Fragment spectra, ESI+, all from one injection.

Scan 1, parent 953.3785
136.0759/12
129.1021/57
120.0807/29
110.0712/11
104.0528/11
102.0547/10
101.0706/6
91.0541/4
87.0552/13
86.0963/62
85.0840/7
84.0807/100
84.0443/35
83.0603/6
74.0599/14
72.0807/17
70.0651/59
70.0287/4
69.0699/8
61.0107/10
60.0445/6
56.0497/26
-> Fragments with one fitting formula: 136.0759 C8H10NO+, 129.1021 C6H13N2O+, 120.0807 C8H10N+, 110.0712 C5H8N3+, 102.0547 C4H8NO2+, 101.0706 C4H9N2O+, 87.0552 C3H7N2O+, 86.0963 C5H12N+, 84.0807 C5H10N+, 84.0443 C4H6NO+, 83.0603 C4H7N2+, 74.0599 C3H8NO+, 72.0807 C4H10N+, 70.0651 C4H8N+, 69.0699 C5H9+, 60.0445 C2H6NO+, 56.0497 C3H6N+. Possible markers: 120.0807 (phenylalanine immonium), 86.0963 (leucine or isoleucine immonium), 84.0807 (lysine or pipecolate immonium). tR 6.0 min.

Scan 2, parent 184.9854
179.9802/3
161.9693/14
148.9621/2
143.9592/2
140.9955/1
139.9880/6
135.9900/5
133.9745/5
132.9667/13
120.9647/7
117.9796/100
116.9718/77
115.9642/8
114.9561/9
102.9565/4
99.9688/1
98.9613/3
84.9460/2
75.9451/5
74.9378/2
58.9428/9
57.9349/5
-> Likely inorganic or metal-containing ion. tR 6.0 min.

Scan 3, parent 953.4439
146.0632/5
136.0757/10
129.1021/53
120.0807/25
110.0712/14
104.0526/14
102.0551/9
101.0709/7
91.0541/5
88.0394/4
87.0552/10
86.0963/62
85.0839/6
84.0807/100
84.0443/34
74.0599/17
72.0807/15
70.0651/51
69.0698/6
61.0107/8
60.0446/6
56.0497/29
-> Fragments with one fitting formula: 136.0757 C8H10NO+, 129.1021 C6H13N2O+, 120.0807 C8H10N+, 110.0712 C5H8N3+, 102.0551 C4H8NO2+, 101.0709 C4H9N2O+, 91.0541 C7H7+, 87.0552 C3H7N2O+, 86.0963 C5H12N+, 84.0807 C5H10N+, 84.0443 C4H6NO+, 74.0599 C3H8NO+, 72.0807 C4H10N+, 70.0651 C4H8N+, 69.0698 C5H9+, 60.0446 C2H6NO+, 56.0497 C3H6N+. Possible markers: 120.0807 (phenylalanine immonium), 86.0963 (leucine or isoleucine immonium), 84.0807 (lysine or pipecolate immonium). tR 6.1 min.

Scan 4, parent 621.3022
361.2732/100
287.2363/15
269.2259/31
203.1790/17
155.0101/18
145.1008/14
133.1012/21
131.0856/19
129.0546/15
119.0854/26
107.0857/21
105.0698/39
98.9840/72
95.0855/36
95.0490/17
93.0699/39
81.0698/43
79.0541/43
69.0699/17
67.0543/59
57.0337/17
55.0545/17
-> Tentatively the lipid LPI 20:4 (C29H49O12P, [M+H]+). tR 6.1 min.
Fragment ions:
- 55.0545 = C4H7+
- 57.0337 = C3H5O+
- 67.0543 = C5H7+
- 69.0699 = C5H9+
- 79.0541 = C6H7+
- 81.0698 = C6H9+
- 93.0699 = C7H9+
- 95.0490 = C6H7O+
- 95.0855 = C7H11+
- 98.9840 = H4O4P+
- 105.0698 = C8H9+
- 107.0857 = C8H11+
- 119.0854 = C9H11+
- 129.0546 = C6H9O3+
- 131.0856 = C10H11+
- 133.1012 = C10H13+
- 145.1008 = C11H13+
- 155.0101 = C3H8O5P+
- 203.1790 = C15H23+
- 269.2259 = C20H29+
- 287.2363 = C20H31O+
- 361.2732 = C23H37O3+

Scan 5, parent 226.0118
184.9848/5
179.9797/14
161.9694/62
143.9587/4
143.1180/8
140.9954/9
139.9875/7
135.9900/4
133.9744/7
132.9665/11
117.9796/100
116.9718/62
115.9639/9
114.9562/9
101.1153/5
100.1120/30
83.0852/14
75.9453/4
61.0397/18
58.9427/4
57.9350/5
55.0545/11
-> Likely inorganic or metal-containing ion. tR 6.1 min.

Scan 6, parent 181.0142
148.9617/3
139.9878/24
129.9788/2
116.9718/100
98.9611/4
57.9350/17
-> Likely inorganic or metal-containing ion. tR 6.1 min.

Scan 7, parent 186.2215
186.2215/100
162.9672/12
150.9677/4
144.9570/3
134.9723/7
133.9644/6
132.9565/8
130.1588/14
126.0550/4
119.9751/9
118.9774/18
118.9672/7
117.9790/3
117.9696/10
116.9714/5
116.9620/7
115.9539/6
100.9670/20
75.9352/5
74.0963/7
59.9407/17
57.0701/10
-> The ion is C12H28N+. tR 6.1 min.

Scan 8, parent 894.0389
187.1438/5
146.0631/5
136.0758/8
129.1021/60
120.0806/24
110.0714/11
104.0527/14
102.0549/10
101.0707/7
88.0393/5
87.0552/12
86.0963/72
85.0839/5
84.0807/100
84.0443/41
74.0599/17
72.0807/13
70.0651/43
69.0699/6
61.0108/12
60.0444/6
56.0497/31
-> Fragments with one fitting formula: 136.0758 C8H10NO+, 129.1021 C6H13N2O+, 120.0806 C8H10N+, 110.0714 C5H8N3+, 102.0549 C4H8NO2+, 101.0707 C4H9N2O+, 88.0393 C3H6NO2+, 87.0552 C3H7N2O+, 86.0963 C5H12N+, 84.0807 C5H10N+, 84.0443 C4H6NO+, 74.0599 C3H8NO+, 72.0807 C4H10N+, 70.0651 C4H8N+, 69.0699 C5H9+, 60.0444 C2H6NO+, 56.0497 C3H6N+. Possible markers: 120.0806 (phenylalanine immonium), 86.0963 (leucine or isoleucine immonium), 84.0807 (lysine or pipecolate immonium). tR 6.1 min.

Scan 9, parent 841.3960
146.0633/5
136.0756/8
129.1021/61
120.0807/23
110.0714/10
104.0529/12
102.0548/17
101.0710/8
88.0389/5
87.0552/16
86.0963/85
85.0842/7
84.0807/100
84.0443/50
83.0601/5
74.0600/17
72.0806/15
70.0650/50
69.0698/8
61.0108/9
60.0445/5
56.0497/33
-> Fragments with one fitting formula: 136.0756 C8H10NO+, 129.1021 C6H13N2O+, 120.0807 C8H10N+, 110.0714 C5H8N3+, 102.0548 C4H8NO2+, 101.0710 C4H9N2O+, 88.0389 C3H6NO2+, 87.0552 C3H7N2O+, 86.0963 C5H12N+, 84.0807 C5H10N+, 84.0443 C4H6NO+, 74.0600 C3H8NO+, 72.0806 C4H10N+, 70.0650 C4H8N+, 69.0698 C5H9+, 60.0445 C2H6NO+, 56.0497 C3H6N+. Possible markers: 120.0807 (phenylalanine immonium), 86.0963 (leucine or isoleucine immonium), 84.0807 (lysine or pipecolate immonium). tR 6.1 min.

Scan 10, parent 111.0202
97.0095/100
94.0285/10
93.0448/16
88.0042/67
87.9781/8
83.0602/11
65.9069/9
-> Unassigned. tR 6.1 min.

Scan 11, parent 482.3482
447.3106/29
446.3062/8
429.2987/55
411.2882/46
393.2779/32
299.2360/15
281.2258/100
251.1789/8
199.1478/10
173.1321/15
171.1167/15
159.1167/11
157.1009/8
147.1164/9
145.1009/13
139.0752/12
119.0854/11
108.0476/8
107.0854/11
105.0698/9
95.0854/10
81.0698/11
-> Likely formula C27H44O6 ([M+NH4]+, ion C27H48NO6+). Class: Steroids and steroid derivatives. tR 6.1 min.
Ranked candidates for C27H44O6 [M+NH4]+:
- CC(CC=CC(CO)C(=O)O)C1CCC2C3C(O)CC4CC(O)CCC4(C)C3CC(O)C12C: 0.24
- CC(=CCCC(C)C1CCC2C3C(O)CC4CC(O)CC(O)C4(C)C3CC(O)C12C)C(=O)O: 0.04
- none of these: 0.72
Fragment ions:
- 81.0698 = C6H9+
- 95.0854 = C7H11+
- 105.0698 = C8H9+
- 107.0854 = C8H11+
- 119.0854 = C9H11+
- 139.0752 = C8H11O2+
- 145.1009 = C11H13+
- 147.1164 = C11H15+
- 157.1009 = C12H13+
- 159.1167 = C12H15+
- 171.1167 = C13H15+
- 173.1321 = C13H17+
- 199.1478 = C15H19+
- 251.1789 = C19H23+
- 393.2779 = C27H37O2+ (H11NO4 lost)
- 411.2882 = C27H39O3+ (H9NO3 lost)
- 429.2987 = C27H41O4+ (2 H2O + NH3 lost)
- 447.3106 = C27H43O5+ (H2O + NH3 lost)

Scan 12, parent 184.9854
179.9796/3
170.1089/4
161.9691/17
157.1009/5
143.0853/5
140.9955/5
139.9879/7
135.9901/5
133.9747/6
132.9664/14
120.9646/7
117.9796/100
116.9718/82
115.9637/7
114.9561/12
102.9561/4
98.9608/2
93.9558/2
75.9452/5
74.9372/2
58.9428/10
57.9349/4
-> Likely inorganic or metal-containing ion. tR 6.1 min.

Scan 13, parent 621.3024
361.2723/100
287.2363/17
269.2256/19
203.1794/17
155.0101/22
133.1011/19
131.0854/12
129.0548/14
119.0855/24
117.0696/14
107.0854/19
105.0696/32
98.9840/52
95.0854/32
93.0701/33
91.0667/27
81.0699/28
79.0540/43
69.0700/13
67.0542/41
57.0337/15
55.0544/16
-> Likely the lipid LPI 20:4 (C29H49O12P, [M+H]+). tR 6.1 min.
Fragment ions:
- 55.0544 = C4H7+
- 57.0337 = C3H5O+
- 67.0542 = C5H7+
- 69.0700 = C5H9+
- 79.0540 = C6H7+
- 81.0699 = C6H9+
- 93.0701 = C7H9+
- 95.0854 = C7H11+
- 98.9840 = H4O4P+
- 105.0696 = C8H9+
- 107.0854 = C8H11+
- 117.0696 = C9H9+
- 119.0855 = C9H11+
- 129.0548 = C6H9O3+
- 131.0854 = C10H11+
- 133.1011 = C10H13+
- 155.0101 = C3H8O5P+
- 203.1794 = C15H23+
- 269.2256 = C20H29+
- 287.2363 = C20H31O+
- 361.2723 = C23H37O3+

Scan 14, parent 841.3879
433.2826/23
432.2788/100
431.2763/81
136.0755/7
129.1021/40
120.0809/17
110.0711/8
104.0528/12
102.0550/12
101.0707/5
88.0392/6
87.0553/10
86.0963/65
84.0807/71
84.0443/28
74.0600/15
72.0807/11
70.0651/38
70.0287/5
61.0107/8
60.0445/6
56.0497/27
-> Fragments with one fitting formula: 136.0755 C8H10NO+, 129.1021 C6H13N2O+, 120.0809 C8H10N+, 110.0711 C5H8N3+, 102.0550 C4H8NO2+, 101.0707 C4H9N2O+, 88.0392 C3H6NO2+, 87.0553 C3H7N2O+, 86.0963 C5H12N+, 84.0807 C5H10N+, 84.0443 C4H6NO+, 74.0600 C3H8NO+, 72.0807 C4H10N+, 70.0651 C4H8N+, 60.0445 C2H6NO+, 56.0497 C3H6N+. Possible markers: 120.0809 (phenylalanine immonium), 86.0963 (leucine or isoleucine immonium), 84.0807 (lysine or pipecolate immonium). tR 6.1 min.

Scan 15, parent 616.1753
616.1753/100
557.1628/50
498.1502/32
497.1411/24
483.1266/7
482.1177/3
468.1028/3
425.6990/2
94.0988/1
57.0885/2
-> Tentative formulas, best first: C40H26NO6+ (score 0.08, explains 86%). tR 6.2 min.

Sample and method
Species: Mus musculus
Mass spectrometer: Q Exactive
Study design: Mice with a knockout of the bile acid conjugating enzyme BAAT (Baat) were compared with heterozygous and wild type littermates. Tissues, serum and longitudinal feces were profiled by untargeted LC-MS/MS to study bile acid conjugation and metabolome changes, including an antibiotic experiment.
Sample metadata: extract: 70% methanol; material: ileum
Study: BAAT knockout mouse metabolome
